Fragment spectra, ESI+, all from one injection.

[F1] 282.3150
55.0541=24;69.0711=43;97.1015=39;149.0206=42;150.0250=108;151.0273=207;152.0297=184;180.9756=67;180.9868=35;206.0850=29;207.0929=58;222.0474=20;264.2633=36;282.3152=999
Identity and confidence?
Low-mass fragments fit 97.1015 C7H13+, 55.0541 C4H7+. Eluted at 2.2 min.

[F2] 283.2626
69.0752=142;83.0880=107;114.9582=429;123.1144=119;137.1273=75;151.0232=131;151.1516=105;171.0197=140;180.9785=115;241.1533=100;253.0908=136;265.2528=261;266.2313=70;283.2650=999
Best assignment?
Neutral losses: H2O to 265.2528. Eluted at 1.6 min.

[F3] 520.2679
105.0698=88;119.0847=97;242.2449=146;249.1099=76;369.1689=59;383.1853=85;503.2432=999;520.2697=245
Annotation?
Ion formula probably C31H38NO6+. Eluted at 1.7 min.
Fragment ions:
- m/z 105.0698 C8H9+
- m/z 119.0847 C9H11+
- m/z 369.1689 C22H25O5+
- m/z 383.1853 C23H27O5+
- m/z 503.2432 C31H35O6+
- m/z 520.2697 precursor

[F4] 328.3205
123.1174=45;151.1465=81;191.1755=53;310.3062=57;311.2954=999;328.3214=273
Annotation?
Ion formula probably C20H42NO2+. This ion alone may not settle the call. Eluted at 1.8 min.
Fragment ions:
- m/z 123.1174 C9H15+
- m/z 311.2954 C20H39O2+
- m/z 328.3214 precursor

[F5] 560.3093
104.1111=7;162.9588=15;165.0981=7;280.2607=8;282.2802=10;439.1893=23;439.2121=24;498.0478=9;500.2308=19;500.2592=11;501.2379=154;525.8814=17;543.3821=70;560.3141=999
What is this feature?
A weak lead: LPC 18:1, C26H52NO7P, [M+K]+. A better scan would help confirm this. Eluted at 1.7 min.
Fragment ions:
- m/z 282.2802 C18H36NO+
- m/z 501.2379 C23H43KO7P+
- m/z 560.3141 precursor

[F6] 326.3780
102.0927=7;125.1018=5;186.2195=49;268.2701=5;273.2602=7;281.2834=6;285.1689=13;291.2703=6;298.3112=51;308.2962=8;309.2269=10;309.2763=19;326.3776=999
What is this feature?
Ion formula probably C22H48N+. Eluted at 1.8 min.

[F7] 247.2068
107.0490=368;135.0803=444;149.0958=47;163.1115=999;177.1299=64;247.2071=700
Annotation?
Formula candidates: C17H27O+ (78% of fragment height). Eluted at 1.6 min.

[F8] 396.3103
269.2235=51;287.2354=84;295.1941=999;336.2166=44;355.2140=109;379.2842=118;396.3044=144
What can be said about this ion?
The ion is C23H42NO4+. Some main peaks are unassigned, so the spectrum may be mixed. Eluted at 2.2 min.

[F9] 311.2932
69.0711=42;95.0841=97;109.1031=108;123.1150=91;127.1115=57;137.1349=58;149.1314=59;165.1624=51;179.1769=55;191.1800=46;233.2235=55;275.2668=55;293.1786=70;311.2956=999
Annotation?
Ion formula probably C20H39O2+. Eluted at 1.8 min.

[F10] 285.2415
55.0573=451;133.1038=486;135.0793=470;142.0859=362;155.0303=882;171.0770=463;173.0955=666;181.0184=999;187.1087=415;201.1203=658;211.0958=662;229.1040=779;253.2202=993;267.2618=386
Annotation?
No annotation. Eluted at 1.8 min.

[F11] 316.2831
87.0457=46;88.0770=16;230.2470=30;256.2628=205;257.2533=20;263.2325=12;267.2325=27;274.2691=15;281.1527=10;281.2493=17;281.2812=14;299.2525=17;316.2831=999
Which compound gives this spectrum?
Neutral losses: C2H4O2 to 256.2628. Formula candidates: C18H38NO3+ (33% of fragment height). Eluted at 1.9 min.

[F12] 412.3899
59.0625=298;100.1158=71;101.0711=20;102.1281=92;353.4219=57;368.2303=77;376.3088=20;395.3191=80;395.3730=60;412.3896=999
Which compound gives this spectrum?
Low-mass fragments fit 102.1281 C6H16N+, 101.0711 C4H9N2O+. Eluted at 1.9 min.

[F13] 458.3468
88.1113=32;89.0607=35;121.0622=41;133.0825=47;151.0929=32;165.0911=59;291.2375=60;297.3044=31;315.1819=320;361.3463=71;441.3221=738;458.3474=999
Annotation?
Likely formula C25H44O6 ([M+NH4]+, ion C25H48NO6+). A better scan would help confirm this. Eluted at 1.6 min.
Structure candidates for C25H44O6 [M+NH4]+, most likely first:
- 0.16 CCCCCCCCCc1ccc(OCCOCCOCCOCCOCCO)cc1
- 0.05 CCCCCCC(C)(C)c1ccc(OCCOCCOCCOCCOCCO)cc1
- 0.79 none of these
Fragment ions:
- m/z 165.0911 C10H13O2+
- m/z 441.3221 C25H45O6+
- m/z 458.3474 precursor

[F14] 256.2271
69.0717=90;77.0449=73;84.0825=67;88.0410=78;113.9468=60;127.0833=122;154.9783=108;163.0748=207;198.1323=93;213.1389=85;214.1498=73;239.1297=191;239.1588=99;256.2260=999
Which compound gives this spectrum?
Ion formula probably C15H30NO2+. Eluted at 1.6 min.

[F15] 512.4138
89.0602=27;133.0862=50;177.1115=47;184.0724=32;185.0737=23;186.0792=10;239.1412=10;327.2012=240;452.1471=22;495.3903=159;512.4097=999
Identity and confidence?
Low-mass fragments fit 133.0862 C6H13O3+, 89.0602 C4H9O2+. Often a marker: 133.0862 (polyethylene glycol unit); isomers are possible. Eluted at 1.7 min.

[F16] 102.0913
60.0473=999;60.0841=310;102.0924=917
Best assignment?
Ion formula probably C5H12NO+. Eluted at 1.8 min.

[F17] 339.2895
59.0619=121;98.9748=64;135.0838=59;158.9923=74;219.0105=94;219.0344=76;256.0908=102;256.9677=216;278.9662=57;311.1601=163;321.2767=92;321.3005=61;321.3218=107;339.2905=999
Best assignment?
Ion formula probably C21H39O3+. A better scan would help confirm this. Eluted at 1.8 min.

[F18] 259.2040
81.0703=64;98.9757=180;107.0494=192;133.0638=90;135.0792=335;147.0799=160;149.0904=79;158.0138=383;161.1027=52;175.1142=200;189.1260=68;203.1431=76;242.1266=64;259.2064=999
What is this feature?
Ion formula probably C18H27O+. A better scan would help confirm this. Eluted at 1.6 min.

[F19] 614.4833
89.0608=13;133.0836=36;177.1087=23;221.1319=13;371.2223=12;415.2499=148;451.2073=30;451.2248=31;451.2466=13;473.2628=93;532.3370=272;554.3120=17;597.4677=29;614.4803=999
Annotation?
Ion formula probably C31H68NO10+. A better scan would help confirm this. Eluted at 1.9 min.

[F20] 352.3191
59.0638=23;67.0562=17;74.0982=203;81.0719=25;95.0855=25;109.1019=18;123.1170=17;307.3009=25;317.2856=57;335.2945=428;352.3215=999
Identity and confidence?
The ion is C22H42NO2+. A better scan would help confirm this. Eluted at 2.2 min.
Fragment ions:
- m/z 95.0855 C7H11+
- m/z 109.1019 C8H13+
- m/z 123.1170 C9H15+
- m/z 307.3009 C21H39O+
- m/z 335.2945 C22H39O2+
- m/z 352.3215 precursor

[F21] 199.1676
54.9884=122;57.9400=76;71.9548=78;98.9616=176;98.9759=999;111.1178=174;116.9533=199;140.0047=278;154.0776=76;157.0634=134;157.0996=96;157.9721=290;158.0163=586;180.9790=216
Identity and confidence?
Ion formula probably C12H23O2+. This spectrum alone may not be enough to confirm it. Some main peaks are unassigned, so the spectrum may be mixed. Eluted at 1.6 min.

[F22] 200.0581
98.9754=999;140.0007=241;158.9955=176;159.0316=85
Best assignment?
Reads as calcium adduct ion (CaC7H14NO3+). Eluted at 1.6 min.

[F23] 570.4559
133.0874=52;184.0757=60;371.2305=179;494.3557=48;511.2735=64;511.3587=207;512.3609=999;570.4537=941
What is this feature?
Likely formula C29H60O9 ([M+NH4]+, ion C29H64NO9+). Eluted at 1.9 min.

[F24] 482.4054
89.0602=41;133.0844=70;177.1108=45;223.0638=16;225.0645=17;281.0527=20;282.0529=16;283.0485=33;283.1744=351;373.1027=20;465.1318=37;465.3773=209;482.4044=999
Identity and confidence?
Likely formula C25H52O7 ([M+NH4]+, ion C25H56NO7+). A better scan would help confirm this. Eluted at 2.1 min.
Structure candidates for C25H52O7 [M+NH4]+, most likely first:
- 0.23 CCCCCCCCCCCCCOCCOCCOCCOCCOCCOCCO
- 0.04 CCCCCCCCCCCC(C)OCCOCCOCCOCCOCCOCCO (in silico)
- 0.73 none of these
Fragment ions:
- m/z 283.1744 C12H27O7+
- m/z 465.3773 C25H53O7+
- m/z 482.4044 precursor

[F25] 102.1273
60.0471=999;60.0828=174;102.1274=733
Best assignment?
Ion formula probably C6H16N+. Eluted at 1.6 min.

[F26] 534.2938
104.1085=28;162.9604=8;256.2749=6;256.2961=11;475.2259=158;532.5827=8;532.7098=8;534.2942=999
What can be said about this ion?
Ion formula probably C24H50KNO7P+. A better scan would help confirm this. Eluted at 1.6 min.

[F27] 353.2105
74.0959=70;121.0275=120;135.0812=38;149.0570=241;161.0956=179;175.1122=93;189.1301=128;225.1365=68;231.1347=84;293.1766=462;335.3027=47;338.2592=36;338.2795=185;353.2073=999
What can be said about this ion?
Low-mass fragments fit 135.0812 C9H11O+, 74.0959 C4H12N+. Eluted at 1.7 min.

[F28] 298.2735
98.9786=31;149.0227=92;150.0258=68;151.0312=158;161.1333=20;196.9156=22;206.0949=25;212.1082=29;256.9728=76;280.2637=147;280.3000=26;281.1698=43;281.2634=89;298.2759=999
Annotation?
Neutral losses: H2O to 280.2637. Eluted at 1.9 min.

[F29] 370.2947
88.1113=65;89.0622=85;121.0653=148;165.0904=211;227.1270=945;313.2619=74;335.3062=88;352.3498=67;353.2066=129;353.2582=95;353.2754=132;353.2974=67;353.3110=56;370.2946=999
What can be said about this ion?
Likely formula C21H36O4 ([M+NH4]+, ion C21H40NO4+). A better scan would help confirm this. Eluted at 1.6 min.
Structure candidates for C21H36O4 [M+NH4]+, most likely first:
- 0.34 CCCCCCC(C)(C)c1ccc(OCCOCCOCCO)cc1
- 0.66 none of these
Fragment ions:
- m/z 121.0653 C8H9O+
- m/z 165.0904 C10H13O2+
- m/z 227.1270 C12H19O4+
- m/z 370.2946 precursor

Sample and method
Sample origin: Mus musculus
Time: 16 weeks of age
Material: dorsal root ganglia
Strain: C57BL/6
Treatment: high-fat diet
Dataset: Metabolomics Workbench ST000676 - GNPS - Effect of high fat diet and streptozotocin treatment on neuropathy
